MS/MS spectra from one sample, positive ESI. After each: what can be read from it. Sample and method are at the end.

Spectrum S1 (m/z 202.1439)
tall [> 25 %]: [128.9514 127.1116 [C8H15O+ (loss of C2H5NO2)] 76.0399 [C2H6NO2+] 57.0706 [C4H9+] 55.9351]
medium [5–25 %]: [178.9585 161.0030 160.1616 158.9612 146.9607 132.9674 130.9493 114.9567]
short [≤ 5 %]: [184.1346 [C10H18NO2+ (loss of H2O)] 181.0128 160.9651 58.0587]
ID: Ion formula probably C10H20NO3+. The call may need more than this one scan. RT = 275 s.
Ranked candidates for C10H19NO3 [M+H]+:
0.54 Capryloylglycine, CCCCCCCC(=O)NCC(=O)O
0.46 not listed

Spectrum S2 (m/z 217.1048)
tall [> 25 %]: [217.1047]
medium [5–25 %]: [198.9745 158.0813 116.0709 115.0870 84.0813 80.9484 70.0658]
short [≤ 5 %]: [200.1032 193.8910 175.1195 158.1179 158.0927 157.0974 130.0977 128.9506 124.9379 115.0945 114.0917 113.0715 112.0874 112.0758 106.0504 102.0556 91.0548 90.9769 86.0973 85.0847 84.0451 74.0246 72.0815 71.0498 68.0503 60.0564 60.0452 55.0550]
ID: Reads as inorganic or metal-containing ion. This scan alone may not settle the call. RT = 25 s

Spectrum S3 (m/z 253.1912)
tall [> 25 %]: [253.1916 [precursor] 138.1278 [C9H16N+] 70.0658 [C4H8N+]]
medium [5–25 %]: [235.1318 229.9239 190.1590 [C13H20N+ (loss of CH5NO2)] 155.9747 134.0972 [C9H12N+] 116.0708 [C5H10NO2+] 115.9641 95.0859 [C7H11+] 81.0705 [C6H9+] 79.0549 [C6H7+] 69.0706 [C5H9+] 68.0499 [C4H6N+] 67.0551 [C5H7+] 59.0497 [C3H7O+] 57.0706 [C4H9+] 55.0552 [C4H7+]]
short [≤ 5 %]: [109.1017 [C8H13+] 54.9119]
ID: Ion formula probably C14H25N2O2+. Class: Carboxylic acids and derivatives. RT = 262 s

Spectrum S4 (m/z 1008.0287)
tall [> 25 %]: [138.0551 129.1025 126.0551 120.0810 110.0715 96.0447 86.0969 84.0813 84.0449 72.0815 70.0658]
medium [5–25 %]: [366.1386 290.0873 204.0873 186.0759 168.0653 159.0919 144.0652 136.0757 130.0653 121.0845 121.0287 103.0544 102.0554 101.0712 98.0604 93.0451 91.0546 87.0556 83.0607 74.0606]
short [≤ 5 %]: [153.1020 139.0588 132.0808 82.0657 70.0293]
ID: Small ions: 159.0919 C10H11N2+, 130.0653 C9H8N+, 129.1025 C6H13N2O+, 126.0551 C6H8NO2+, 120.0810 C8H10N+, 110.0715 C5H8N3+, 103.0544 C8H7+, 102.0554 C4H8NO2+, 101.0712 C4H9N2O+, 98.0604 C5H8NO+, 96.0447 C5H6NO+, 93.0451 C5H5N2+, 91.0546 C7H7+, 87.0556 C3H7N2O+, 86.0969 C5H12N+, 84.0813 C5H10N+, 84.0449 C4H6NO+, 83.0607 C4H7N2+, 74.0606 C3H8NO+, 72.0815 C4H10N+, 70.0658 C4H8N+. Often a marker: 120.0810 (phenylalanine immonium), 110.0715 (histidine immonium), 86.0969 (leucine or isoleucine immonium); isomers are possible. RT = 313 s

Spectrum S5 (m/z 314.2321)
tall [> 25 %]: [314.2328 [precursor] 85.0289 [C4H5O2+]]
medium [5–25 %]: [197.7951 168.1503 156.0767 155.9601 153.1282 [C10H17O+] 103.9055 90.9482 59.0522]
short [≤ 5 %]: [75.9321]
ID: Ion formula probably C17H32NO4+. Class: Fatty Acyls. RT = 273 s

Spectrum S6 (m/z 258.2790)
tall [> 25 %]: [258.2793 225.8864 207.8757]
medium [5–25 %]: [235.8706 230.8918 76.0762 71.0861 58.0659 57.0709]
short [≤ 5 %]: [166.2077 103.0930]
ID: Ion formula probably C16H36NO+. RT = 333 s

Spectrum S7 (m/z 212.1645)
tall [> 25 %]: [212.1644 [precursor] 166.1582 149.1324 [C11H17+ (loss of CH5NO2)] 93.0704 [C7H9+] 83.0860 [C6H11+] 81.0704 [C6H9+] 69.0705 [C5H9+] 67.0549 [C5H7+] 55.0550 [C4H7+]]
medium [5–25 %]: [121.0642 114.0916 [C6H12NO+ (loss of C6H10O)] 113.9638 109.1008 [C8H13+] 107.0858 [C8H11+] 98.0970 [C6H12N+] 97.0651 [C6H9O+] 88.9531 79.0547 [C6H7+] 78.9013 75.0518 72.0877 70.0658 [C4H8N+] 57.0705 [C4H9+] 56.9657]
ID: The ion is C12H22NO2+. RT = 274 s

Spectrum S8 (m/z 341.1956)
tall [> 25 %]: [323.1848 267.1223 163.1117 [C11H15O+] 149.0598 [C9H9O2+] 107.0494 [C7H7O+]]
medium [5–25 %]: [285.1341 [C14H21O6+ (loss of C4H8)] 147.0804 [C10H11O+] 133.0650 [C9H9O+] 119.0704 [C5H11O3+] 101.0601 [C5H9O2+] 83.0496 [C5H7O+] 71.0498 [C4H7O+] 57.0707 [C4H9+]]
short [≤ 5 %]: [267.1515]
ID: Likely formula C18H28O6 ([M+H]+, ion C18H29O6+). RT = 350 s.
Ranked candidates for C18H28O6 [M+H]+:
0.21 CC(C)(C)c1cc(CCC(=O)OCC(CO)(CO)CO)ccc1O (in silico)
0.79 not listed

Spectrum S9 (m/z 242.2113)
tall [> 25 %]: [242.2113 [precursor] 214.2165 [C13H28NO+ (loss of CO)] 74.0606 [C3H8NO+]]
medium [5–25 %]: [200.9932 183.1747 [C12H23O+ (loss of C2H5NO)] 161.1321 [C12H17+ (loss of C2H11NO2)] 95.0861 [C7H11+] 85.1016 [C6H13+] 83.0862 [C6H11+] 81.0704 [C6H9+] 71.0862 [C5H11+] 71.0498 [C4H7O+] 69.0705 [C5H9+] 67.0549 [C5H7+] 60.0451 [C2H6NO+] 57.0705 [C4H9+] 55.0550 [C4H7+]]
short [≤ 5 %]: [219.0030 200.9733 200.2372 189.1285 179.1431 123.0803 119.0859 99.0813 90.9481 72.0454 70.0658]
ID: Ion formula probably C14H28NO2+. RT = 269 s

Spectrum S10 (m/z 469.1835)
tall [> 25 %]: [469.1831 [precursor] 133.0650 [C9H9O+]]
medium [5–25 %]: [319.1151 [C15H20NaO6+]]
short [≤ 5 %]: [107.0860 105.0705 69.0342]
ID: Ion formula probably C24H30NaO8+. RT = 341 s

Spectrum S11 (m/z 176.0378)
tall [> 25 %]: [134.0271 [C4H8NO2S+ (loss of C2H2O)] 88.0220 [C3H6NS+ (loss of C3H4O3)]]
medium [5–25 %]: [153.0138 135.0033 125.0027 106.9923]
short [≤ 5 %]: [158.0029 130.0323 [C5H8NOS+ (loss of CH2O2)] 97.0080]
ID: Likely CC(=O)N1CSCC1C(=O)O (C6H9NO3S, [M+H]+). RT = 155 s.
Ranked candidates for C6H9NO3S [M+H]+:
0.79 CC(=O)N1CSCC1C(=O)O
0.21 not listed

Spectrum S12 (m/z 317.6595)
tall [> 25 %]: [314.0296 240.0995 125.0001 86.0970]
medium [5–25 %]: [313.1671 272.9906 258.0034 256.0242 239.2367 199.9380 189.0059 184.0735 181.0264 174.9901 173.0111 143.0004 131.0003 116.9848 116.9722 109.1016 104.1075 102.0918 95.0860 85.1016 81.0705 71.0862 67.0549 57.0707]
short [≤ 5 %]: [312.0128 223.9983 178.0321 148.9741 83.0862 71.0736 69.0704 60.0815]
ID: Small ions: 109.1016 C8H13+, 104.1075 C5H14NO+, 102.0918 C5H12NO+, 95.0860 C7H11+, 86.0970 C5H12N+, 85.1016 C6H13+, 81.0705 C6H9+, 71.0862 C5H11+, 67.0549 C5H7+, 57.0707 C4H9+. RT = 388 s

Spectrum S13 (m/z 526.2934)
tall [> 25 %]: [385.2735 93.0703 [C7H9+] 91.0547 [C7H7+] 86.0969 [C5H12N+] 79.0548 [C6H7+] 67.0549 [C5H7+] 62.0608 [C2H8NO+]]
medium [5–25 %]: [508.2807 354.2794 311.2358 [C15H36O4P+] 216.0630 [C5H15NO6P+] 184.0735 [C5H15NO4P+] 173.0213 [C3H10O6P+] 171.1170 [C13H15+] 157.1012 [C12H13+] 145.1011 [C11H13+] 143.0860 [C11H11+] 133.1013 [C10H13+] 131.0858 [C10H11+] 129.0699 [C10H9+] 124.9999 [C2H6O4P+] 121.1016 [C9H13+] 119.0857 [C9H11+] 117.0701 [C9H9+] 107.0859 [C8H11+] 105.0703 [C8H9+] 104.1074 [C5H14NO+] 98.9846 [H4O4P+] 95.0860 [C7H11+] 95.0495 [C6H7O+] 81.0705 [C6H9+] 71.0735 55.0550 [C4H7+]]
short [≤ 5 %]: [198.0523 [C5H13NO5P+] 159.1172 [C12H15+] 69.0706 [C5H9+]]
ID: The ion is C27H45NO7P+. RT = 388 s

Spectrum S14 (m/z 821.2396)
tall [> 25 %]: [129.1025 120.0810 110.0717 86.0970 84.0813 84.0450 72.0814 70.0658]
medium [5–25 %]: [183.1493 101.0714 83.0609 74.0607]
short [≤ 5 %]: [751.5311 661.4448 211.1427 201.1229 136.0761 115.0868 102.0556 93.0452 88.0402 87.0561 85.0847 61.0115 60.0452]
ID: Small ions: 129.1025 C6H13N2O+, 120.0810 C8H10N+, 110.0717 C5H8N3+, 101.0714 C4H9N2O+, 86.0970 C5H12N+, 84.0813 C5H10N+, 84.0450 C4H6NO+, 83.0609 C4H7N2+, 74.0607 C3H8NO+, 72.0814 C4H10N+, 70.0658 C4H8N+. Often a marker: 120.0810 (phenylalanine immonium), 110.0717 (histidine immonium), 86.0970 (leucine or isoleucine immonium); isomers are possible. RT = 316 s

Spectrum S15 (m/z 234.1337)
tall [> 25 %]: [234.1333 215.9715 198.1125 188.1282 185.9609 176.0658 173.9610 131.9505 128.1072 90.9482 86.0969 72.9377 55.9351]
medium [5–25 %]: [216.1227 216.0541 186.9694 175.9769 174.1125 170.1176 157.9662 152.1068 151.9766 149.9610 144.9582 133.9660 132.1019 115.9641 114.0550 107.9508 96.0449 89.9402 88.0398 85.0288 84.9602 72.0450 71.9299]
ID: The ion is C10H20NO5+. This scan alone may not settle the call. Some main peaks are unassigned, so the spectrum may be mixed. RT = 31 s

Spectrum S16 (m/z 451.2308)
tall [> 25 %]: [451.2303 [precursor]]
medium [5–25 %]: [395.1694 [C18H28NaO8+ (loss of C4H8)]]
short [≤ 5 %]: [366.1649 [C17H27NaO7+•] 327.8727]
ID: Ion formula probably C22H36NaO8+. RT = 309 s

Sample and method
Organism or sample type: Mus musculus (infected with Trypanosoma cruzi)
Acquired on: Q Exactive
Treatment: vehicle
Health: acute Chagas disease
Material: blood plasma
Method: polar C18, positive mode, Q Exactive
Extract: methanol (100%)
Latitude and longitude as deposited: 35.19 N, 97.44 W
Dataset: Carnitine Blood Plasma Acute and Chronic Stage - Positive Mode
